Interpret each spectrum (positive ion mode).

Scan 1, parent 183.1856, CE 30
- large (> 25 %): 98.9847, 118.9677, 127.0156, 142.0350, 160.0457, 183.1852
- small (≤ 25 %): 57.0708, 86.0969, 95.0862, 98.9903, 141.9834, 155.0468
Small ions: 95.0862 C7H11+, 86.0969 C5H12N+. Often a marker: 86.0969 (leucine or isoleucine immonium); isomers are possible. No confident formula. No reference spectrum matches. The spectrum may be mixed. Elutes at 7 s.

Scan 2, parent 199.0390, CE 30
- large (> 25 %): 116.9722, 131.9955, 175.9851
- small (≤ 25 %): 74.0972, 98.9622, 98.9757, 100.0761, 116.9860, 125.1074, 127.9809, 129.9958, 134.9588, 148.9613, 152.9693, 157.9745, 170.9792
Likely inorganic or metal-containing ion. The spectrum may be mixed. Elutes at 7 s.

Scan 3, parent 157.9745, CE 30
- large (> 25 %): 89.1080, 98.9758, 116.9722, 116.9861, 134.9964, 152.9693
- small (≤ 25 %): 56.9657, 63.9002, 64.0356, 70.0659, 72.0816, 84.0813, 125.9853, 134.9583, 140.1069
Likely inorganic or metal-containing ion. The spectrum may be mixed. Elutes at 7 s.

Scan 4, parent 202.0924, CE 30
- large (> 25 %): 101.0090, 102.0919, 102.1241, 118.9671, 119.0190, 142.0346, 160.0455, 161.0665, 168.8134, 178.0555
Likely magnesium adduct ion: MgC7H16NO4+. The spectrum may be mixed. Elutes at 6 s.

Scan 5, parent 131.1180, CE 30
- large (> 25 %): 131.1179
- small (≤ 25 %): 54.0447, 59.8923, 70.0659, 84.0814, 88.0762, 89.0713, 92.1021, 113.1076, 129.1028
Tentatively 1-Piperazineethanol, OCCN1CCNCC1 or a related isomer (C6H14N2O, [M+H]+). Elutes at 6 s.
Chance of each structure for C6H14N2O [M+H]+: 1-Piperazineethanol, OCCN1CCNCC1: 30%; 2-[2-(ethylideneamino)ethylamino]ethanol, CC=NCCNCCO: 4%; none of these: 66%
Annotated peaks: 70.0659 = C4H8N+; 84.0814 = C5H10N+; 88.0762 = C4H10NO+; 89.0713 = C3H9N2O+; 113.1076 = C6H13N2+; 131.1179 = C6H15N2O+ precursor

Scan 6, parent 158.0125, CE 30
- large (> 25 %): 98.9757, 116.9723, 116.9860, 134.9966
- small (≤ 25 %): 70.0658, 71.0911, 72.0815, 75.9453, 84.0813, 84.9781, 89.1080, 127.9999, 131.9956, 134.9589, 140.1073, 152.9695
Likely inorganic or metal-containing ion. The spectrum may be mixed. Elutes at 6 s.

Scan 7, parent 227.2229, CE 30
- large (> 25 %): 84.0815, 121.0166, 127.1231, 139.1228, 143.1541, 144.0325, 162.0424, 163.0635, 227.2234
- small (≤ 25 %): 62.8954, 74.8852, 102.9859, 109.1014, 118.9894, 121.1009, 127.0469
Ion formula probably C12H27N4+. The spectrum may be mixed. Elutes at 6 s.

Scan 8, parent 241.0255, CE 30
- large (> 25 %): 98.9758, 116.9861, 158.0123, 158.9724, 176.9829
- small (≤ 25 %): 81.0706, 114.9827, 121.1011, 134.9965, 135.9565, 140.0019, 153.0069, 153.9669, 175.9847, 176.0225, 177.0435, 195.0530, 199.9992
Likely inorganic or metal-containing ion. The spectrum may be mixed. Elutes at 6 s.

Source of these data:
Source: Homo sapiens
MS platform: Thermo Q Exactive Orbitrap
Run details: method: lipidomics, positive mode; extract: MeOH:MeCN:H2O (5:3:2); material: cultured CD34+-derived reticulocytes
Title: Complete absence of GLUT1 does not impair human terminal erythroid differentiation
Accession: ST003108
